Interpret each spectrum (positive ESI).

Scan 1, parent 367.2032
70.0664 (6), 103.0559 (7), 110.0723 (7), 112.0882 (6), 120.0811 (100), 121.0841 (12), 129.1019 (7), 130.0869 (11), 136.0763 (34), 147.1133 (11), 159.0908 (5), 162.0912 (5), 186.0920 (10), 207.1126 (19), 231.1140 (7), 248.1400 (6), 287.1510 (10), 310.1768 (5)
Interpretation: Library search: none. Formula: undetermined. Low-mass fragments fit 147.1133 C6H15N2O2+, 130.0869 C6H12NO2+. RT = 188 s

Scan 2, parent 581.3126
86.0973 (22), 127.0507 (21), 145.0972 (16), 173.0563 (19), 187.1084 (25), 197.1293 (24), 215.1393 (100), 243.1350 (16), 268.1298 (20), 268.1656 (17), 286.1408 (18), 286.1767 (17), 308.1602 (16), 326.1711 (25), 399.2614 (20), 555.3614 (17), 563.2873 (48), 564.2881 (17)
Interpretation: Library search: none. Formula: undetermined. Low-mass fragments fit 173.0563 C6H9N2O4+, 145.0972 C6H13N2O2+, 127.0507 C5H7N2O2+, 86.0973 C5H12N+. Possible markers: 86.0973 (leucine or isoleucine immonium). RT = 190 s

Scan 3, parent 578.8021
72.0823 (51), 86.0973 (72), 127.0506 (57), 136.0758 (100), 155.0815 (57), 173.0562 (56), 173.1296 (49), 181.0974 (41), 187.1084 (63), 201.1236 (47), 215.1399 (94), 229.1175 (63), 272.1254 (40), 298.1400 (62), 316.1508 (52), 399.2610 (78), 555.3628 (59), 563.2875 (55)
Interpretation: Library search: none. Formula: undetermined. Low-mass fragments fit 173.0562 C6H9N2O4+, 127.0506 C5H7N2O2+, 86.0973 C5H12N+. Possible markers: 86.0973 (leucine or isoleucine immonium). RT = 191 s

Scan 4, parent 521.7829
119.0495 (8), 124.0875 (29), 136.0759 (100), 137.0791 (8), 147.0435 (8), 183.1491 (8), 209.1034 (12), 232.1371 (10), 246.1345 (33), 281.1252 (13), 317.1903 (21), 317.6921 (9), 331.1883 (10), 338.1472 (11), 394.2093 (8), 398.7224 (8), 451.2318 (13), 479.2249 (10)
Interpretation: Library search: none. Formula: undetermined. Low-mass fragments fit 124.0875 C6H10N3+. RT = 189 s

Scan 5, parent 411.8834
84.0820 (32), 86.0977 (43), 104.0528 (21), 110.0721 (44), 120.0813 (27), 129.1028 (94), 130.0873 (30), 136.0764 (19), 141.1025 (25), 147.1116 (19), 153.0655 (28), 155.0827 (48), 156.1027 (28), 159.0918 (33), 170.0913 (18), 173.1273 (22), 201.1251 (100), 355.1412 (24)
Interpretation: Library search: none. Formula: undetermined. Low-mass fragments fit 159.0918 C10H11N2+, 156.1027 C8H14NO2+, 141.1025 C7H13N2O+. Possible markers: 159.0918 (tryptophan immonium). RT = 188 s

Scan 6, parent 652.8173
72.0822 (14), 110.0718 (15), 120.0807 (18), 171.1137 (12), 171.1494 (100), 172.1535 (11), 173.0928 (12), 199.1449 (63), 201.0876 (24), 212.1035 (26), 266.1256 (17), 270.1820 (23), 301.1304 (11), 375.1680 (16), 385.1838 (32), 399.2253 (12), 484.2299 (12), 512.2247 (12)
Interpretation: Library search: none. Formula: undetermined. Low-mass fragments fit 173.0928 C7H13N2O3+, 171.1494 C9H19N2O+, 171.1137 C8H15N2O2+, 110.0718 C5H8N3+. Possible markers: 110.0718 (histidine immonium). RT = 188 s

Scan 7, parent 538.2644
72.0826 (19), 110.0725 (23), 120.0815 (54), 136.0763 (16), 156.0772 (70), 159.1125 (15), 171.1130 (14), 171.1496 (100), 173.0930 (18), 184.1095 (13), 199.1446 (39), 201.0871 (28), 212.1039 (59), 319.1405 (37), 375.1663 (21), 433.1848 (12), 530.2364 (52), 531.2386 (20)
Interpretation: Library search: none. Formula: undetermined. Low-mass fragments fit 173.0930 C7H13N2O3+, 171.1496 C9H19N2O+, 156.0772 C6H10N3O2+. RT = 190 s

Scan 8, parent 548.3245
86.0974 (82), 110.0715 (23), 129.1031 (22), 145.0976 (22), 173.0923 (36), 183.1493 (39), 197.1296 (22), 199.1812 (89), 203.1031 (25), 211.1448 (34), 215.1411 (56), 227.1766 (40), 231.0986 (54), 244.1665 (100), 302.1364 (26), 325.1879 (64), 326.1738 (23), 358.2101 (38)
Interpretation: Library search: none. Formula: undetermined. Low-mass fragments fit 173.0923 C7H13N2O3+, 145.0976 C6H13N2O2+, 110.0715 C5H8N3+. Possible markers: 110.0715 (histidine immonium). RT = 190 s

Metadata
Species: Mus musculus
Instrument: impact
Method: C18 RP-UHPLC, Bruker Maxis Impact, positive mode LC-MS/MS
